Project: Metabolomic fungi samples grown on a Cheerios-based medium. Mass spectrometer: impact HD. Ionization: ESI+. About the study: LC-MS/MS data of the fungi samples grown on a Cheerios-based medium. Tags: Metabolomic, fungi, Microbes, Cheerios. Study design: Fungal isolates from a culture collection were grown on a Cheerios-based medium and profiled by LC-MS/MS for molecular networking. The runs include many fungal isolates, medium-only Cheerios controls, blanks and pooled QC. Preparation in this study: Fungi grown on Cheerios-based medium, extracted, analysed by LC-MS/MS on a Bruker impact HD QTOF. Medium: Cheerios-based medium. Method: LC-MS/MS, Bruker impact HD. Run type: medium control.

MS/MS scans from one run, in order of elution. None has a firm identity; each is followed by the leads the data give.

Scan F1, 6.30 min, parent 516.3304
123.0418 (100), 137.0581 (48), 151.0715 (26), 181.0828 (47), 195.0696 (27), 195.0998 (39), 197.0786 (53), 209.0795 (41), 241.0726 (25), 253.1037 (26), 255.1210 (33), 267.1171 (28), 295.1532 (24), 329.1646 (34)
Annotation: C28H47NNaO6+; most likely C28H47NO6 as [M+Na]+. No structure assigned. A better scan would help confirm this. (p = 0.84).
Annotated peaks: m/z 241.0726 C11H13O6+

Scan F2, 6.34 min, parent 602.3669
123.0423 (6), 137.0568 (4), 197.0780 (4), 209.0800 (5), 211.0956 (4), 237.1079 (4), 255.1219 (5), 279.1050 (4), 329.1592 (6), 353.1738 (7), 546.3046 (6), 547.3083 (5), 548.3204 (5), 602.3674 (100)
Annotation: Precursor loses C4H8 to 546.3046.

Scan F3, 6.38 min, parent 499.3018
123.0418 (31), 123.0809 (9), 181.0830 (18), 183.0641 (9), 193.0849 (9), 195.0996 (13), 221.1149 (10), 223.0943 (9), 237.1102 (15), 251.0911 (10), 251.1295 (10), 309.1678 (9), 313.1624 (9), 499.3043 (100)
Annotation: Ion formula probably C28H44NaO6+. Another ion of the same compound would help confirm this. (p = 0.67).
Annotated peaks: m/z 123.0809 C8H11O+; m/z 183.0641 C7H12NaO4+; m/z 221.1149 C11H18NaO3+; m/z 223.0943 C10H16NaO4+; m/z 251.1295 C14H19O4+; m/z 313.1624 C14H26NaO6+; m/z 499.3043 C28H44NaO6+ (precursor)

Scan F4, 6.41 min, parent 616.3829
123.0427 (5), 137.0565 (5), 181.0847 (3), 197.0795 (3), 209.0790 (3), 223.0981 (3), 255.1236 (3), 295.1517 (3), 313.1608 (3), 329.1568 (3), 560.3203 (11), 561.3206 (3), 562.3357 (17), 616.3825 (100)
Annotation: Precursor loses C4H8 to 560.3203. Ranked ion formulas (unconfirmed): C33H55NNaO8+ (score 0.11, explains 91%).

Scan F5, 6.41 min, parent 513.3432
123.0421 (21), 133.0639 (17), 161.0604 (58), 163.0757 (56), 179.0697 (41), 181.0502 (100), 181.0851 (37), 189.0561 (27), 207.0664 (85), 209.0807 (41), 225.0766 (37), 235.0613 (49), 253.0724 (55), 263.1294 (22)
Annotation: C28H49O8+; most likely C28H48O8 as [M+H]+. No structure assigned. A better scan would help confirm this. (p = 0.80).
Annotated peaks: m/z 133.0639 C9H9O+; m/z 161.0604 C10H9O2+; m/z 163.0757 C10H11O2+; m/z 179.0697 C10H11O3+; m/z 181.0502 C9H9O4+; m/z 189.0561 C11H9O3+; m/z 207.0664 C11H11O4+; m/z 225.0766 C11H13O5+; m/z 235.0613 C12H11O5+; m/z 253.0724 C12H13O6+; m/z 263.1294 C15H19O4+

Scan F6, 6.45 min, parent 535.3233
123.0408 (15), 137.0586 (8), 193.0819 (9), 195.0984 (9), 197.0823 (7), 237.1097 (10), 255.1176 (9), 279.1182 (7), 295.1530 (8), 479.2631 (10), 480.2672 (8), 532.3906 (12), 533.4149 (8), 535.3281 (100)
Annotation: Ion formula probably C28H48NaO8+. A better scan would help confirm this. (p = 0.78).
Annotated peaks: m/z 479.2631 C24H40NaO8+ (loss of C4H8); m/z 535.3281 C28H48NaO8+ (precursor)

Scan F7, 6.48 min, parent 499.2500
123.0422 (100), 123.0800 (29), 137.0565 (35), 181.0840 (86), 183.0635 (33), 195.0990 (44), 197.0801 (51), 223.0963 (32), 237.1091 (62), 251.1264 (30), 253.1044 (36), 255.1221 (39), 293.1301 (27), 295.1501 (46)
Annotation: Unassigned.

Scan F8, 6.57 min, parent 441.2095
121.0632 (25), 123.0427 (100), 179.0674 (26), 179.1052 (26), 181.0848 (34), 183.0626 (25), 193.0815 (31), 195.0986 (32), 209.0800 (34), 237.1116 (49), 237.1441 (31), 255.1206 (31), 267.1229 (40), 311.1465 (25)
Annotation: C20H34NaO9+; most likely C20H34O9 as [M+Na]+. No structure assigned. A better scan would help confirm this. (p = 0.80).
Annotated peaks: m/z 121.0632 C6H10NaO+; m/z 179.0674 C8H12NaO3+; m/z 179.1052 C9H16NaO2+; m/z 183.0626 C7H12NaO4+; m/z 311.1465 C14H24NaO6+

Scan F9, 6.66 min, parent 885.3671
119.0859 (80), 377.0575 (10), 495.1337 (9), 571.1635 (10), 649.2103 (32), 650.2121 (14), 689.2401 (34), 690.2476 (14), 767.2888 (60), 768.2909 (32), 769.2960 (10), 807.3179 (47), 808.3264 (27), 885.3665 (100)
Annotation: Tentatively CC(C)(c1ccccc1)c1ccc(OP2(=O)OCC3(CO2)COP(=O)(Oc2ccc(C(C)(C)c4ccccc4)cc2C(C)(C)c2ccccc2)OC3)c(C(C)(C)c2ccccc2)c1 (C53H58O8P2, [M+H]+). (p = 0.55).
Annotated peaks: m/z 119.0859 C9H11+; m/z 689.2401 C38H43O8P2+; m/z 807.3179 C47H53O8P2+ (loss of C6H6); m/z 885.3665 C53H59O8P2+ (precursor)
Possible structures for C53H58O8P2 [M+H]+ (probability): CC(C)(c1ccccc1)c1ccc(OP2(=O)OCC3(CO2)COP(=O)(Oc2ccc(C(C)(C)c4ccccc4)cc2C(C)(C)c2ccccc2)OC3)c(C(C)(C)c2ccccc2)c1: 55%; other: 45%

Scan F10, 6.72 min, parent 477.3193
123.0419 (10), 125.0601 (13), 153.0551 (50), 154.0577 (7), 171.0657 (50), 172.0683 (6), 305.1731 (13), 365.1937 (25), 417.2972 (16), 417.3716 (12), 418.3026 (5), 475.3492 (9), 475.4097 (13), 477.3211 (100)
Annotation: C26H46NaO6+; most likely C26H46O6 as [M+Na]+. No structure assigned. (p = 0.87).
Annotated peaks: m/z 125.0601 C7H9O2+; m/z 153.0551 C8H9O3+; m/z 171.0657 C8H11O4+; m/z 305.1731 C16H26NaO4+; m/z 365.1937 C18H30NaO6+; m/z 417.2972 C24H42NaO4+ (loss of C2H4O2); m/z 477.3211 C26H46NaO6+ (precursor)
Possible structures for C26H46O6 [M+Na]+ (probability): CCCCC(CC)COC(=O)C1CCC(OC(C)=O)CC1C(=O)OCC(CC)CCCC (in silico): 6%; CCCCC(CC)COC(=O)C1CC(OC(C)=O)CC(C(=O)OCC(CC)CCCC)C1 (in silico): 4%; other: 90%

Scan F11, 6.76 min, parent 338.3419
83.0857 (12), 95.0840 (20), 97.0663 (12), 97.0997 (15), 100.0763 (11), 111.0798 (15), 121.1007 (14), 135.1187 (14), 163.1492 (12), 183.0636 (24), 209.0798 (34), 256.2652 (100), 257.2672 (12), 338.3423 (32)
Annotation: C22H44NO+; most likely C22H43NO as [M+H]+. No structure assigned. (p = 0.76).
Annotated peaks: m/z 83.0857 C6H11+; m/z 97.0663 C6H9O+; m/z 100.0763 C5H10NO+; m/z 111.0798 C7H11O+; m/z 121.1007 C9H13+; m/z 163.1492 C12H19+; m/z 256.2652 C16H34NO+ (loss of C6H10); m/z 338.3423 C22H44NO+ (precursor)
Possible structures for C22H43NO [M+H]+ (probability): N-cyclohexylhexadecanamide, CCCCCCCCCCCCCCCC(=O)NC1CCCCC1: 41%; other: 59%

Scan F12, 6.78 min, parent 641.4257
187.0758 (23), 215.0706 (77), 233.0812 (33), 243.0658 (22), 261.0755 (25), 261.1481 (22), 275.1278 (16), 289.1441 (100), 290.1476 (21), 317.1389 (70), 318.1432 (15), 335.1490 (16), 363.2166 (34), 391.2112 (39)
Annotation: C35H61O10+; most likely C35H60O10 as [M+H]+. No structure assigned. Another ion of the same compound would help confirm this. (p = 0.72).
Annotated peaks: m/z 187.0758 C12H11O2+; m/z 215.0706 C13H11O3+; m/z 233.0812 C13H13O4+; m/z 243.0658 C14H11O4+; m/z 261.0755 C14H13O5+; m/z 261.1481 C16H21O3+; m/z 275.1278 C16H19O4+; m/z 289.1441 C17H21O4+; m/z 317.1389 C18H21O5+; m/z 335.1490 C18H23O6+; m/z 363.2166 C21H31O5+

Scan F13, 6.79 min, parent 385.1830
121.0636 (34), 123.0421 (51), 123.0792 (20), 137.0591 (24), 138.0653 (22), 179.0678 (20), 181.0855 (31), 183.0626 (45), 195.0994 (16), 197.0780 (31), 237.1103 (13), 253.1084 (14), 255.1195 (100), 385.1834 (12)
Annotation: Ion formula probably C17H30NaO8+. (p = 0.60).
Annotated peaks: m/z 121.0636 C6H10NaO+; m/z 123.0792 C6H12NaO+; m/z 179.0678 C8H12NaO3+; m/z 183.0626 C7H12NaO4+; m/z 385.1834 C17H30NaO8+ (precursor)

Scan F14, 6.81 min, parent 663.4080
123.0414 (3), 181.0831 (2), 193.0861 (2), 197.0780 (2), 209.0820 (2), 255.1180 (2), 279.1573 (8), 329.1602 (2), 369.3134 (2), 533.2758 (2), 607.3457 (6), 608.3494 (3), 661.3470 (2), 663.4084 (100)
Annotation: C35H60NaO10+; most likely C35H60O10 as [M+Na]+. No structure assigned. (p = 0.74).
Annotated peaks: m/z 193.0861 C11H13O3+; m/z 279.1573 C14H24NaO4+; m/z 533.2758 C27H42NaO9+; m/z 607.3457 C31H52NaO10+ (loss of C4H8); m/z 663.4084 C35H60NaO10+ (precursor)

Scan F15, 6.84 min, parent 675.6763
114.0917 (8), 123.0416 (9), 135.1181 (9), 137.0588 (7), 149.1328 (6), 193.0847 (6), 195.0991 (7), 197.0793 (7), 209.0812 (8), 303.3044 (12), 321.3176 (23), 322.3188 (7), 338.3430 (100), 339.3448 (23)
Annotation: The ion is C44H87N2O2+. A better scan would help confirm this. (p = 0.95).
Annotated peaks: m/z 114.0917 C6H12NO+; m/z 135.1181 C10H15+; m/z 149.1328 C11H17+; m/z 303.3044 C22H39+; m/z 321.3176 C22H41O+; m/z 338.3430 C22H44NO+

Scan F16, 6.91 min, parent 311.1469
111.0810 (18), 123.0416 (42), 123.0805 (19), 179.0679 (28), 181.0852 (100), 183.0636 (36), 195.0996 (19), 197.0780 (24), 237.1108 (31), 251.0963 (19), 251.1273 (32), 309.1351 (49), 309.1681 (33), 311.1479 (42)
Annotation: C14H24NaO6+; most likely C14H24O6 as [M+Na]+. No structure assigned. A better scan would help confirm this. (p = 0.81).
Annotated peaks: m/z 111.0810 C7H11O+; m/z 123.0805 C8H11O+; m/z 179.0679 C8H12NaO3+; m/z 183.0636 C7H12NaO4+; m/z 311.1479 C14H24NaO6+ (precursor)

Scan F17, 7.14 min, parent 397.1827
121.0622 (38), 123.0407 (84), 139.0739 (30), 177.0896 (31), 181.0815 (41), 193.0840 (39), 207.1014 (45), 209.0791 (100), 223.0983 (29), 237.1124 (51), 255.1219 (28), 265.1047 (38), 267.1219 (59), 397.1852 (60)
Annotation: C18H30NaO8+; most likely C18H30O8 as [M+Na]+. No structure assigned. (p = 0.86).
Annotated peaks: m/z 121.0622 C6H10NaO+; m/z 139.0739 C6H12NaO2+; m/z 177.0896 C9H14NaO2+; m/z 193.0840 C9H14NaO3+; m/z 223.0983 C12H15O4+; m/z 265.1047 C12H18NaO5+; m/z 397.1852 C18H30NaO8+ (precursor)

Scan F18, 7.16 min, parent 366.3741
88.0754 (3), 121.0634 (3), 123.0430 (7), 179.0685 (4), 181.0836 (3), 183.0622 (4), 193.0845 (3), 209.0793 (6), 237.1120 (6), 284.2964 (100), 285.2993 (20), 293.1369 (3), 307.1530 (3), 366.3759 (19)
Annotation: Likely N-cyclohexyloctadecanamide, CCCCCCCCCCCCCCCCCC(=O)NC1CCCCC1 or a close isomer (C24H47NO, [M+H]+). (p = 0.72).
Annotated peaks: m/z 284.2964 C18H38NO+ (loss of C6H10); m/z 366.3759 C24H48NO+ (precursor)
Possible structures for C24H47NO [M+H]+ (probability): N-cyclohexyloctadecanamide, CCCCCCCCCCCCCCCCCC(=O)NC1CCCCC1: 72%; other: 28%

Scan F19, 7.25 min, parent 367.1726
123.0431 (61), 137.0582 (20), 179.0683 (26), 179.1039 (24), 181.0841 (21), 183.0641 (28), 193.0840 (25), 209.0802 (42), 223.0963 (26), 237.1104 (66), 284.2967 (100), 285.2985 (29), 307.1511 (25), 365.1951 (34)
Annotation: Ion formula probably C19H27O7+. A better scan would help confirm this. Much of the strong signal is not assigned to this ion.

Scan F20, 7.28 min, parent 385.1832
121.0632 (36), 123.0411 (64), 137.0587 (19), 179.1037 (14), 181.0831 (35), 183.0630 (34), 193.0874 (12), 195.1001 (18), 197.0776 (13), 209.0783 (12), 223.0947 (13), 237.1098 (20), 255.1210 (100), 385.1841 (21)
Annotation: Ion formula probably C17H30NaO8+. (p = 0.60).
Annotated peaks: m/z 121.0632 C6H10NaO+; m/z 179.1037 C9H16NaO2+; m/z 183.0630 C7H12NaO4+; m/z 193.0874 C11H13O3+; m/z 223.0947 C10H16NaO4+; m/z 385.1841 C17H30NaO8+ (precursor)

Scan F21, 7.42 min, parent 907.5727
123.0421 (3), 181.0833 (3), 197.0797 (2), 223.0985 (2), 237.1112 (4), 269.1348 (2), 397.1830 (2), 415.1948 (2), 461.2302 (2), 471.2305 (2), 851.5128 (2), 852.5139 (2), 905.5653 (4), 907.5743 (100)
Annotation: Ion formula probably C48H84NaO14+. (p = 0.58).
Annotated peaks: m/z 223.0985 C12H15O4+; m/z 851.5128 C44H76NaO14+ (loss of C4H8); m/z 907.5743 C48H84NaO14+ (precursor)
Possible structures for C48H84O14 [M+Na]+ (probability): Alborixin, CCC1OC(C2(C)CC(C)C(O)(C3(C)CCC(C(O)C4(O)OC(CC5(O)OC(C(C)C(O)CC6OC(C(C)C(=O)O)C(C)CC6C)CCC5C)C(C)CC4C)O3)O2)CCC1(C)O: 32%; other: 68%

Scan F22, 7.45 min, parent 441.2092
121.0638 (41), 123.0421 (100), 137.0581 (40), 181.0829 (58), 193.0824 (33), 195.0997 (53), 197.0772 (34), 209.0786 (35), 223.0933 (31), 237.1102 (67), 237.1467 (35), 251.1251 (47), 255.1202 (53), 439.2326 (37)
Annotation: C20H34NaO9+; most likely C20H34O9 as [M+Na]+. No structure assigned. A better scan would help confirm this. (p = 0.79).
Annotated peaks: m/z 193.0824 C9H14NaO3+; m/z 223.0933 C10H16NaO4+; m/z 237.1467 C12H22NaO3+; m/z 251.1251 C12H20NaO4+

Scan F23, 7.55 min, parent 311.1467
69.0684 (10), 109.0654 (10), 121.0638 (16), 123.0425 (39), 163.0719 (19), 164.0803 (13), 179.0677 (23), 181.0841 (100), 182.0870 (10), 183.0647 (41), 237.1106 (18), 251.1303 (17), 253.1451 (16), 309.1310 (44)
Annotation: Ion formula probably C14H24NaO6+. This spectrum alone may not be enough to confirm it. (p = 0.66).
Annotated peaks: m/z 109.0654 C7H9O+; m/z 179.0677 C8H12NaO3+; m/z 251.1303 C14H19O4+ (loss of H5NaO2); m/z 253.1451 C14H21O4+ (loss of H3NaO2)

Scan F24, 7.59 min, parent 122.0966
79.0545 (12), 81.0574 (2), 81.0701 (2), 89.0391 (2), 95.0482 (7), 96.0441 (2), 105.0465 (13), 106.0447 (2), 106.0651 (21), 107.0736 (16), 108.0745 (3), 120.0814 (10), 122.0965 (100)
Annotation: C8H12N+; most likely C8H11N as [M+H]+. No structure assigned. (p = 0.88).
Annotated peaks: m/z 79.0545 C6H7+ (loss of C2H5N); m/z 81.0701 C6H9+ (loss of C2H3N); m/z 106.0651 C7H8N+ (loss of CH4); m/z 122.0965 C8H12N+ (precursor)
Possible structures for C8H11N [M+H]+ (probability): 2,4,6-Trimethylpyridine, Cc1cc(C)nc(C)c1: 21%; 3,5-Xylidine, Cc1cc(C)cc(N)c1: 4%; 2,3-Xylidine, Cc1cccc(N)c1C: 3%; 2,4-Dimethylaniline, Cc1ccc(N)c(C)c1: 3%; other: 69%

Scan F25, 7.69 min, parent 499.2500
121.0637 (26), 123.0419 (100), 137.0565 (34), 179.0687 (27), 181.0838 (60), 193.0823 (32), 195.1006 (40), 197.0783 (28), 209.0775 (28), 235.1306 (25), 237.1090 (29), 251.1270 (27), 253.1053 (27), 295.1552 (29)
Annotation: Ranked ion formulas (unconfirmed): C23H40NaO10+ (score 0.11, explains 100%).

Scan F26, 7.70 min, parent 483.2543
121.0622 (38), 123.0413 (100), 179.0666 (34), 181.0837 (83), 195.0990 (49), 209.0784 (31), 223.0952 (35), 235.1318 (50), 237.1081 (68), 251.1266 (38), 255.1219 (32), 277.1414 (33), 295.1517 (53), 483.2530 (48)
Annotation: Ion formula probably C23H40NaO9+. A better scan would help confirm this. (p = 0.63).
Annotated peaks: m/z 121.0622 C6H10NaO+; m/z 277.1414 C14H22NaO4+; m/z 295.1517 C14H24NaO5+; m/z 483.2530 C23H40NaO9+ (precursor)

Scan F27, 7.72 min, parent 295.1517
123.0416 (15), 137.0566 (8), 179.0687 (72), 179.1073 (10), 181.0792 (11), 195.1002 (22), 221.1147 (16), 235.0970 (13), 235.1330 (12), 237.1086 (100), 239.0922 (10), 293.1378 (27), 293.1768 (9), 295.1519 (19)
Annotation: Ion formula probably C14H24NaO5+. (p = 0.80).
Annotated peaks: m/z 179.0687 C8H12NaO3+; m/z 179.1073 C11H15O2+; m/z 221.1147 C11H18NaO3+ (loss of C3H6O2); m/z 295.1519 C14H24NaO5+ (precursor)
Possible structures for C14H24O5 [M+Na]+ (probability): 1,2-bis[(4S)-2,2-dimethyl-1,3-dioxolan-4-yl]but-3-en-2-ol, C=CC(O)(CC1COC(C)(C)O1)C1COC(C)(C)O1: 16%; other: 84%

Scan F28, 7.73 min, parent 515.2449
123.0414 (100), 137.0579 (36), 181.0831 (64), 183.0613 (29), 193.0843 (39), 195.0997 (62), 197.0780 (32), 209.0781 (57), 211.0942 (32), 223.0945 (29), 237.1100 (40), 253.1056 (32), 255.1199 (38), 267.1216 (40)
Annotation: Ion formula probably C23H40NaO11+. A better scan would help confirm this. (p = 0.67).
Annotated peaks: m/z 193.0843 C9H14NaO3+; m/z 211.0942 C9H16NaO4+; m/z 223.0945 C10H16NaO4+

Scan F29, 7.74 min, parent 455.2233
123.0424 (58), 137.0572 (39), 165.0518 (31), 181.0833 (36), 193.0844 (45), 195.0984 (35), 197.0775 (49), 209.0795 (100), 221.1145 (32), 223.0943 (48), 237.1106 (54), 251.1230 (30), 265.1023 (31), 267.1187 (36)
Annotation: Ion formula probably C21H36NaO9+. A better scan would help confirm this. (p = 0.72).
Annotated peaks: m/z 165.0518 C7H10NaO3+; m/z 193.0844 C9H14NaO3+; m/z 221.1145 C11H18NaO3+; m/z 223.0943 C10H16NaO4+
